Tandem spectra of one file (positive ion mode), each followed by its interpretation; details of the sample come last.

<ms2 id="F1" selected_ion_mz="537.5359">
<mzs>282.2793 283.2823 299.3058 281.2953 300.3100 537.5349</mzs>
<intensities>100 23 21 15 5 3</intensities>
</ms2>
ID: Tentatively N-[2-(hexadecanoylamino)ethyl]hexadecanamide, CCCCCCCCCCCCCCCC(=O)NCCNC(=O)CCCCCCCCCCCCCCC or a related isomer (C34H68N2O2, [M+H]+). Likely class: Fatty Acyls. Observed at 719 s.
Peak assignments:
- 281.2953 C18H37N2+
- 282.2793 C18H36NO+
- 299.3058 C18H39N2O+
- 537.5349 C34H69N2O2+ (precursor)
Ranked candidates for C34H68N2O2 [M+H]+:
- N-[2-(hexadecanoylamino)ethyl]hexadecanamide, CCCCCCCCCCCCCCCC(=O)NCCNC(=O)CCCCCCCCCCCCCCC (0.68)
- not listed (0.32)

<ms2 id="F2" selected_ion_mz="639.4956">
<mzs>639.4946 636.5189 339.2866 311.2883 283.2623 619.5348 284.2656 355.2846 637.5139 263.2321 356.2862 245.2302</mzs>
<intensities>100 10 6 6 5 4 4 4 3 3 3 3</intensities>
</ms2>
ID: Ion formula probably C41H67O5+. A better scan would help confirm this. Observed at 691 s.

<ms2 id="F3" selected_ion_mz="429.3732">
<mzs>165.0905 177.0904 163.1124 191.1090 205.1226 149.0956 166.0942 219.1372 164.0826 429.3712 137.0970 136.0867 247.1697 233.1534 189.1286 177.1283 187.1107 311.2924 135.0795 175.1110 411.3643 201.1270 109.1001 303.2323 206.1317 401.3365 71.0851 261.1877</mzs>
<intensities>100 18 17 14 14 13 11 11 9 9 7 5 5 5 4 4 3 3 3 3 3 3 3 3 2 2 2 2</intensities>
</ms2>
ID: Likely formula C29H48O2 ([M+H]+, ion C29H49O2+). Likely class: Prenol lipids. Observed at 667 s.
Peak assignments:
- 149.0956 C10H13O+
- 163.1124 C11H15O+
- 165.0905 C10H13O2+
- 177.0904 C11H13O2+
- 205.1226 C13H17O2+
- 219.1372 C14H19O2+
- 233.1534 C15H21O2+
- 247.1697 C16H23O2+
- 429.3712 C29H49O2+ (precursor)
Ranked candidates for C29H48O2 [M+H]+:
- C=C(C)CCCC(C)CCCC(C)CCCC1(C)CCc2c(C)c(O)c(C)c(C)c2O1 (0.30)
- C=C(C)C(CCC(C)CCCC(C)C)CCC1(C)CCc2c(C)c(O)c(C)c(C)c2O1 (0.03)
- not listed (0.67)

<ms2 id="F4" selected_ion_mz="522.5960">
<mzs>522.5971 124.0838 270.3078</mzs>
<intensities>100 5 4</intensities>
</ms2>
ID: Ion formula probably C36H76N+. A better scan would help confirm this. Observed at 786 s.

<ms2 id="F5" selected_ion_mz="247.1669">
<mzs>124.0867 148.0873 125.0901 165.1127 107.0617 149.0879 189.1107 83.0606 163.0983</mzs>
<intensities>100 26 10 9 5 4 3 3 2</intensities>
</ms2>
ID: Ion formula probably C12H19N6+. Observed at 791 s.
Peak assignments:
- 124.0867 C6H10N3+
- 148.0873 C8H10N3+ (loss of C4H9N3)
- 165.1127 C8H13N4+ (loss of C4H6N2)

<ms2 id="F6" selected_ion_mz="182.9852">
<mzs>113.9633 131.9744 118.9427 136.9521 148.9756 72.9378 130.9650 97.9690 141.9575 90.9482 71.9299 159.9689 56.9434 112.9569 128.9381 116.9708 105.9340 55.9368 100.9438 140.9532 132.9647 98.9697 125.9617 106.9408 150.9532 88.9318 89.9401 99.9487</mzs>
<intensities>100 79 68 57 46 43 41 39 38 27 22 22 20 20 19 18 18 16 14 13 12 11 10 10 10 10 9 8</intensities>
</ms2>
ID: Reads as inorganic or metal-containing ion. Observed at 806 s.

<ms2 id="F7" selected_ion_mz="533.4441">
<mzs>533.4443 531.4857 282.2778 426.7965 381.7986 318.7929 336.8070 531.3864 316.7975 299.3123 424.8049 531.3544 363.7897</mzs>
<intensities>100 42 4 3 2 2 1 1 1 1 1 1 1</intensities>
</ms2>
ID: Ion formula C34H58N2NaO+; adduct and structure open. This ion alone may not settle the call. Observed at 670 s.

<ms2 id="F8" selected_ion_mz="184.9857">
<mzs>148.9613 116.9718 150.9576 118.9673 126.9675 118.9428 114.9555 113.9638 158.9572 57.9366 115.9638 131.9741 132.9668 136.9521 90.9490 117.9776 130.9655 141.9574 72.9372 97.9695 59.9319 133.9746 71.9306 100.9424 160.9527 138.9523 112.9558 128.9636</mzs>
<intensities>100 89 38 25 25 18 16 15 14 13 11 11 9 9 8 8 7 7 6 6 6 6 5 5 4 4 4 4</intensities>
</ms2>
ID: Reads as inorganic or metal-containing ion. Observed at 795 s.

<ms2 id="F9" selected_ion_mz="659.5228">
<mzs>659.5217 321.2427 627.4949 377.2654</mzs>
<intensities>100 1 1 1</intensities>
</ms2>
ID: Ion formula probably C39H72NaO6+. Observed at 689 s.
Peak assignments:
- 321.2427 C20H33O3+
- 377.2654 C21H38NaO4+
- 627.4949 C38H68NaO5+ (loss of CH4O)
- 659.5217 C39H72NaO6+ (precursor)

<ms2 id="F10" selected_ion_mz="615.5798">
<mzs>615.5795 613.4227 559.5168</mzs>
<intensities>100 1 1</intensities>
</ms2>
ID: Ion formula C38H76N2NaO2+; adduct and structure open. This ion alone may not settle the call. Observed at 716 s.

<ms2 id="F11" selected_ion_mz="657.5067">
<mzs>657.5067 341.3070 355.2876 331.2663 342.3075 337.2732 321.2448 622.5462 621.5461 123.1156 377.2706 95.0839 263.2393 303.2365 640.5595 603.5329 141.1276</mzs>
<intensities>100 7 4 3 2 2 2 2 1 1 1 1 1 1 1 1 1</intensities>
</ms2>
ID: Ion formula C39H70NaO6+; adduct and structure open. A better scan would help confirm this. Observed at 665 s.

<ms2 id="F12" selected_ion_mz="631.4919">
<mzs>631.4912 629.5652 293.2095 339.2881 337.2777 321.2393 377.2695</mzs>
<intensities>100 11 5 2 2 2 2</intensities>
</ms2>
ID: Ion formula C37H68NaO6+; adduct and structure open. A better scan would help confirm this. Observed at 664 s.

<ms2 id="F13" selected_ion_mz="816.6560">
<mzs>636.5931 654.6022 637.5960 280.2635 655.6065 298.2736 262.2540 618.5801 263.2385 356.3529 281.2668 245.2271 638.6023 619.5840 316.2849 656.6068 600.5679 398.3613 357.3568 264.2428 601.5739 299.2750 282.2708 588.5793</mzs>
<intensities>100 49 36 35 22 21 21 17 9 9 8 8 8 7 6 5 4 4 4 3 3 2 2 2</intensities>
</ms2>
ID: Tentatively the lipid HexCer 40:1;O4 (C46H89NO10, [M+H]+). Observed at 680 s.
Peak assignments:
- 245.2271 C18H29+
- 280.2635 C18H34NO+
- 298.2736 C18H36NO2+
- 316.2849 C18H38NO3+
- 356.3529 C22H46NO2+
- 398.3613 C24H48NO3+
- 618.5801 C40H76NO3+
- 636.5931 C40H78NO4+
- 654.6022 C40H80NO5+

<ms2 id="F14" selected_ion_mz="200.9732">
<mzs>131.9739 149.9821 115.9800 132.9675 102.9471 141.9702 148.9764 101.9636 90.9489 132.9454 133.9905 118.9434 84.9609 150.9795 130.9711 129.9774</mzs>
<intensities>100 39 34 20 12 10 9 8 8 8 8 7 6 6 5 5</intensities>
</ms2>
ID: Reads as inorganic or metal-containing ion. Observed at 804 s.

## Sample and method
Source given for the study: food metagenome
MS platform: maXis
Sample metadata: material: dark chocolate 72%; method: C18 reverse phase, positive ESI, maXis Impact HD; food source: plant; extract: ethanol-water (19:1)
Project: GFOP - Food - Italy - Italy plate2
Keywords: food, Italy
Accession: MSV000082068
